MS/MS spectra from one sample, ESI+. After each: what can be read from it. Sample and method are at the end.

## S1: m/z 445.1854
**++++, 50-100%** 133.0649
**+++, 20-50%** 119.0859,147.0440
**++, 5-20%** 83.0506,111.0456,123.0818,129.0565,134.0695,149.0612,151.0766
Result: Composition C24H29O8+; not identified further. This scan alone may not settle the call. (p = 0.96). RT 4.2 min.
Peaks: 151.0766: C9H11O2+; 149.0612: C9H9O2+; 147.0440: C9H7O2+; 133.0649: C9H9O+; 123.0818: C8H11O+; 119.0859: C9H11+

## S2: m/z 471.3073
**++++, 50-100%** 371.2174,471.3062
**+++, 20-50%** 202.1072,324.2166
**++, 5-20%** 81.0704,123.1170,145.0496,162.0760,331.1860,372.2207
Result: Ion formula probably C24H43N2O7+. (p = 0.78). RT 3.7 min.
Peaks: 471.3062: C24H43N2O7+ precursor; 371.2174: C18H31N2O6+; 331.1860: C15H27N2O6+; 324.2166: C18H30NO4+; 202.1072: C9H16NO4+; 162.0760: C6H12NO4+; 145.0496: C6H9O4+; 123.1170: C9H15+; 81.0704: C6H9+

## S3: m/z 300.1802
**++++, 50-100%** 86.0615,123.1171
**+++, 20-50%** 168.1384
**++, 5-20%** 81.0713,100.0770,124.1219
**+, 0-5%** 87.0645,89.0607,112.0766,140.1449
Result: Ion formula probably C15H26NO5+. This scan alone may not settle the call. (p = 0.79). RT 3.7 min.
Peaks: 168.1384: C10H18NO+; 123.1171: C9H15+; 112.0766: C6H10NO+; 89.0607: C4H9O2+

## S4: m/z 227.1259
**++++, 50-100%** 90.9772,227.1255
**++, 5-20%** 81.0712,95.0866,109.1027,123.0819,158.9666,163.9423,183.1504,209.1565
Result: Ion formula probably C10H20NaO4+. This scan alone may not settle the call. Much of the strong signal is not assigned to this ion. RT 3.7 min.

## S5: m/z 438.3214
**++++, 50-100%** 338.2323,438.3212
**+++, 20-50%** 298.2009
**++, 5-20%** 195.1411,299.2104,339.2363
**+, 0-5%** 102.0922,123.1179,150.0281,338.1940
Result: Ion formula probably C25H44NO5+. This ion alone may not settle the call. (p = 0.54). RT 3.8 min.
Peaks: 438.3212: C25H44NO5+ precursor; 338.2323: C19H32NO4+; 298.2009: C16H28NO4+

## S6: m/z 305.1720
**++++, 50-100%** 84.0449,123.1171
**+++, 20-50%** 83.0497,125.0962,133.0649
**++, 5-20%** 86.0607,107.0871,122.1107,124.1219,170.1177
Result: C16H26NaO4+; most likely C16H26O4 as [M+Na]+. No structure assigned. This ion alone may not settle the call. (p = 0.80). RT 4.2 min.
Peaks: 133.0649: C9H9O+; 125.0962: C8H13O+; 123.1171: C9H15+; 83.0497: C5H7O+

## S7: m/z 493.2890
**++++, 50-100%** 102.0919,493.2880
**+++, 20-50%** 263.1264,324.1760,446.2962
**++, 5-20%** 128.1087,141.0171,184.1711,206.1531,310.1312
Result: C24H42N2NaO7+; most likely C24H42N2O7 as [M+Na]+. No structure assigned. This ion alone may not settle the call. (p = 0.74). RT 3.9 min.
Peaks: 493.2880: C24H42N2NaO7+ precursor; 263.1264: C13H20NaO4+; 206.1531: C11H21NNaO+; 184.1711: C11H22NO+; 141.0171: C4H6NaO4+; 102.0919: C5H12NO+

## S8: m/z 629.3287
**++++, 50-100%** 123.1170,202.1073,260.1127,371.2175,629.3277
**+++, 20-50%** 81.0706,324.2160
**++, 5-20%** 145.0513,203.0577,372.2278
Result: Small ions: 145.0513 C7H5N4+, 123.1170 C9H15+, 81.0706 C6H9+. RT 4.1 min.

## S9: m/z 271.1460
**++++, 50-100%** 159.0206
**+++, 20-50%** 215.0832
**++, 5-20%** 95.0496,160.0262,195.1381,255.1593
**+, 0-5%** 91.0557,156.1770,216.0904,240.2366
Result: C14H24O3P+; most likely C14H23O3P as [M+H]+. No structure assigned. Likely class: Benzene and substituted derivatives. (p = 0.70). RT 4.3 min.
Structure candidates for C14H23O3P [M+H]+, most likely first: bis(2-methylpropyl) phenyl phosphite, CC(C)COP(OCC(C)C)Oc1ccccc1: 0.05; dibutyl phenyl phosphite, CCCCOP(OCCCC)Oc1ccccc1: 0.05; something else: 0.90
Peaks: 215.0832: C10H16O3P+; 159.0206: C6H8O3P+

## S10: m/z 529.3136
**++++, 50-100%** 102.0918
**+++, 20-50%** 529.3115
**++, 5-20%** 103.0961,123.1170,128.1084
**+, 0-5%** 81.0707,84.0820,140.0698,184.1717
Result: Small ions: 123.1170 C9H15+, 102.0918 C5H12NO+. RT 4.0 min.

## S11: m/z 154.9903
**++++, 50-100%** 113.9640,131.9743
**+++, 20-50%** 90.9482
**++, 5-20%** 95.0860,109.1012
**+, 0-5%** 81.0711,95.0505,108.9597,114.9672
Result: Probably not a sample metabolite as such: iron adduct ion, FeC4H7N2O+. (p = 0.92). RT 4.0 min.

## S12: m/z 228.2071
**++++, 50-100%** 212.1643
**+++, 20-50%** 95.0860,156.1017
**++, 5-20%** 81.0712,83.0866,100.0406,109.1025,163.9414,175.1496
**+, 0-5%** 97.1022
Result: Ion formula probably C12H26N3O+. The call may need more than this one scan. RT 4.0 min.

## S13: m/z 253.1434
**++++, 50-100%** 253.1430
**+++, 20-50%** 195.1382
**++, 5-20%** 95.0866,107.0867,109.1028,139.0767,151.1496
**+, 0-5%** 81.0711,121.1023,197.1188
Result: C14H21O4+; most likely C14H20O4 as [M+H]+. No structure assigned. This scan alone may not settle the call. (p = 0.72). RT 4.3 min.
Structure candidates for C14H20O4 [M+H]+, most likely first: ethyl 7-(3,5-dioxocyclopenten-1-yl)heptanoate, CCOC(=O)CCCCCCC1=CC(=O)CC1=O: 0.07; CCOC(=O)CCCCCCC1C(=O)C=CC1=O (in silico): 0.07; something else: 0.86
Peaks: 253.1430: C14H21O4+ precursor; 197.1188: C11H17O3+; 195.1382: C12H19O2+; 151.1496: C11H19+; 139.0767: C8H11O2+; 121.1023: C9H13+; 107.0867: C8H11+; 95.0866: C7H11+; 81.0711: C6H9+

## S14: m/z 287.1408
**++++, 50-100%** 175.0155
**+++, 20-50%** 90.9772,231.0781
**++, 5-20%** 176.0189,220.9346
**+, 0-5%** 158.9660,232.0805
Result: Ion formula probably C14H24O4P+. (p = 0.64). RT 4.0 min.
Structure candidates for C14H23O4P [M+H]+, most likely first: dibutyl phenyl phosphate, CCCCOP(=O)(OCCCC)Oc1ccccc1: 0.38; something else: 0.62
Peaks: 231.0781: C10H16O4P+; 175.0155: C6H8O4P+

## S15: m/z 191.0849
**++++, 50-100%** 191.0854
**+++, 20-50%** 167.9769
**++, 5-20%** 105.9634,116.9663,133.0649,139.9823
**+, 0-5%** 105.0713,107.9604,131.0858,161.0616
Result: Ion formula probably C15H11+. May be an in-source fragment. RT 3.8 min.

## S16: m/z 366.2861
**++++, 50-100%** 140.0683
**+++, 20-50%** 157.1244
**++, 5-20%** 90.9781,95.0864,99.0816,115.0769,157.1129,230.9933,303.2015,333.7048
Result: Ion formula probably C18H40NO6+. This scan alone may not settle the call. Much of the strong signal is not assigned to this ion. RT 4.2 min.

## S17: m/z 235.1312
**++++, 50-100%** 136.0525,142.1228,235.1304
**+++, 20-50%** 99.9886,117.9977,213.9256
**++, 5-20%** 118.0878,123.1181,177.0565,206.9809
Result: Ion formula probably C12H20NaO3+. This ion alone may not settle the call. Much of the strong signal is not assigned to this ion. RT 3.5 min.

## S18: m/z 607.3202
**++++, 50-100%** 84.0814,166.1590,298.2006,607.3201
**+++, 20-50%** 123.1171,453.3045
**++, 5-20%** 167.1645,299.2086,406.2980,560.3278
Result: Small ions: 166.1590 C11H20N+, 123.1171 C9H15+, 84.0814 C5H10N+. RT 4.4 min.

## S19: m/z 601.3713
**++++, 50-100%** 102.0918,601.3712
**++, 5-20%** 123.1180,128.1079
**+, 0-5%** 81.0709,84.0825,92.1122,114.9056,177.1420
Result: Small ions: 128.1079 C7H14NO+, 123.1180 C9H15+, 102.0918 C5H12NO+. RT 3.4 min.

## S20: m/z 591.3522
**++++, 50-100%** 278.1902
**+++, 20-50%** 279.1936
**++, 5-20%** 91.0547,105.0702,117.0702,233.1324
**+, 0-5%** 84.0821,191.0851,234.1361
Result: Small ions: 117.0702 C9H9+, 105.0702 C8H9+, 91.0547 C7H7+. RT 3.8 min.

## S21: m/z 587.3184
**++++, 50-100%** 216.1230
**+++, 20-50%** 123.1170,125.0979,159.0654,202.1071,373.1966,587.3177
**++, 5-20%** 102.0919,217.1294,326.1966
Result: Small ions: 123.1170 C9H15+, 102.0919 C5H12NO+. RT 3.6 min.

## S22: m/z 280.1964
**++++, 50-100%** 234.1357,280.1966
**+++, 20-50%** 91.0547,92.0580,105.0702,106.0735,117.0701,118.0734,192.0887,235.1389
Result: Unknown. RT 3.8 min.

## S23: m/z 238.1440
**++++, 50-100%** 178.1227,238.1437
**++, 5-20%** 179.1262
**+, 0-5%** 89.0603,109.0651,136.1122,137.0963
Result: C13H20NO3+; most likely C13H19NO3 as [M+H]+. No structure assigned. (p = 0.77). RT 4.1 min.
Peaks: 238.1437: C13H20NO3+ precursor; 178.1227: C11H16NO+; 136.1122: C9H14N+; 109.0651: C7H9O+

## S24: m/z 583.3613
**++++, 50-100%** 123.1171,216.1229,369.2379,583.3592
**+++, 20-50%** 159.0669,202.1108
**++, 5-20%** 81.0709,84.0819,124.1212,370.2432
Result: Small ions: 123.1171 C9H15+, 81.0709 C6H9+. RT 3.4 min.

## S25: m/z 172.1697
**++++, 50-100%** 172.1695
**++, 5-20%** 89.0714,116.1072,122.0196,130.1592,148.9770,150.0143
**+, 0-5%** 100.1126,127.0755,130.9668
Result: C10H22NO+; most likely C10H21NO as [M+H]+. No structure assigned. RT 4.2 min.

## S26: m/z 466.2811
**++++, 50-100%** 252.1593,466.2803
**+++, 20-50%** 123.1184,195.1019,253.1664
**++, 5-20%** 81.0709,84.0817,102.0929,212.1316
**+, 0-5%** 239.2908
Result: Formula candidates: C25H40NO7+ (score 0.41, explains 53%). Small ions: 84.0817 C5H10N+, 81.0709 C6H9+. RT 3.8 min.

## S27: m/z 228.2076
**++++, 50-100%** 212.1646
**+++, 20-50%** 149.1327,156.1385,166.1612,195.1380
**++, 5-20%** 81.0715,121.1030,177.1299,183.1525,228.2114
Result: Ion formula probably C12H26N3O+. The call may need more than this one scan. RT 3.4 min.

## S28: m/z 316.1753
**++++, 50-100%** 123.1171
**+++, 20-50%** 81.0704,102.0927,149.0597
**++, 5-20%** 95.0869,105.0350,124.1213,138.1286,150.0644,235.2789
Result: Ion formula probably C15H26NO6+. This ion alone may not settle the call. (p = 0.59). RT 3.9 min.
Peaks: 149.0597: C9H9O2+; 138.1286: C9H16N+; 123.1171: C9H15+; 81.0704: C6H9+

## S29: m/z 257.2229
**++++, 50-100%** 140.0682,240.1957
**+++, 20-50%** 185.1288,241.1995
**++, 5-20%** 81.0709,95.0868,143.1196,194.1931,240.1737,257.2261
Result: C14H29N2O2+; most likely C14H28N2O2 as [M+H]+. No structure assigned. Likely class: Fatty Acyls. This scan alone may not settle the call. (p = 0.74). RT 3.5 min.
Structure candidates, most likely first: tetradecanediamide, NC(=O)CCCCCCCCCCCCC(N)=O as [M+H]+: 0.40; 13-cyanotridecanoic acid, N#CCCCCCCCCCCCCC(=O)O as [M+NH4]+: 0.06; something else: 0.54
Peaks: 257.2261: C14H29N2O2+ precursor; 240.1957: C14H26NO2+; 185.1288: C9H17N2O2+; 95.0868: C7H11+; 81.0709: C6H9+

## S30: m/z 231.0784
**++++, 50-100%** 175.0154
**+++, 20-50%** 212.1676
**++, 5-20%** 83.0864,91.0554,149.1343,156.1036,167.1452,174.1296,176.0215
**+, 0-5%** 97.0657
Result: Neutral losses: C4H8 to 175.0154. Small ions: 83.0864 C6H11+. RT 4.0 min.

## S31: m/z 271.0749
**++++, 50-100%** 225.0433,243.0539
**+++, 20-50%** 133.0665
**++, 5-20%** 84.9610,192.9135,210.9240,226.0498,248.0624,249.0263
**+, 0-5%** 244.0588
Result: Likely siloxane background ion. (p = 0.95). RT 3.7 min.

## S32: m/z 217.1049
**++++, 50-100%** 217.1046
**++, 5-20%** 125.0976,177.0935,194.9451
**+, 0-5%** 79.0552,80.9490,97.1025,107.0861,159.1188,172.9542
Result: Small ions: 107.0861 C8H11+, 79.0552 C6H7+. RT 4.0 min.

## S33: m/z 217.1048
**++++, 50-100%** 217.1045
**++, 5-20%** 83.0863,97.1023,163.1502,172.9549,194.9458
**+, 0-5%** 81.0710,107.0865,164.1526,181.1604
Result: Small ions: 107.0865 C8H11+. RT 3.5 min.

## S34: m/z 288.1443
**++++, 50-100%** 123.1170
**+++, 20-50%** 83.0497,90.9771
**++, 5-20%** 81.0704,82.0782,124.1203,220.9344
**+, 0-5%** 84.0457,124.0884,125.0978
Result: Ion formula probably C13H22NO6+. (p = 0.51). RT 4.2 min.
Peaks: 123.1170: C9H15+; 84.0457: C4H6NO+; 83.0497: C5H7O+; 81.0704: C6H9+

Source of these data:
Listed for the study as a whole: Homo sapiens, environmental samples
Mass spectrometer: Orbitrap (Q-Exactive)
Study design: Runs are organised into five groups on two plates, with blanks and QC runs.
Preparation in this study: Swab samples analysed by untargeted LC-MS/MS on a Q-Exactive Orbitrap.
Material: swab
MassIVE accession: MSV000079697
